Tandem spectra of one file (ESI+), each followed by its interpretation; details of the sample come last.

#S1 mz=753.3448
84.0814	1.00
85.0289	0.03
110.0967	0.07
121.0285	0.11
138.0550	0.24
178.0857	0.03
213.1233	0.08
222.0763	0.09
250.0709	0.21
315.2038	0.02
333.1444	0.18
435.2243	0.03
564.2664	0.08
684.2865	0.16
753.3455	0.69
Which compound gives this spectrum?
Low-mass fragments fit 138.0550 C7H8NO2+, 110.0967 C7H12N+, 84.0814 C5H10N+. Retention 5.1 min.

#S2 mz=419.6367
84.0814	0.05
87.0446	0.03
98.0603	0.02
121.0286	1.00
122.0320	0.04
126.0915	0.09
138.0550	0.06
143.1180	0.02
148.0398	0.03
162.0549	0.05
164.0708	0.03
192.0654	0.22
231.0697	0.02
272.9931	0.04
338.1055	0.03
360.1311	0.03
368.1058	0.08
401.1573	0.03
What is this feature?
Low-mass fragments fit 138.0550 C7H8NO2+, 126.0915 C7H12NO+, 84.0814 C5H10N+. Retention 5.2 min.

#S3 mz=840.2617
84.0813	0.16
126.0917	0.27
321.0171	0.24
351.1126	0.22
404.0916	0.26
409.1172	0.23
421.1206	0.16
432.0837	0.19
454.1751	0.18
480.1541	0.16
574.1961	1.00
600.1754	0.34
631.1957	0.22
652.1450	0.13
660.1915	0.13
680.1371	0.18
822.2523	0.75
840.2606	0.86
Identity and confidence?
Precursor loses H2O to 822.2523. Low-mass fragments fit 126.0917 C7H12NO+, 84.0813 C5H10N+. Retention 5.1 min.

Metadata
Source given for the study: environmental samples
Acquired on: Q Exactive
Preparation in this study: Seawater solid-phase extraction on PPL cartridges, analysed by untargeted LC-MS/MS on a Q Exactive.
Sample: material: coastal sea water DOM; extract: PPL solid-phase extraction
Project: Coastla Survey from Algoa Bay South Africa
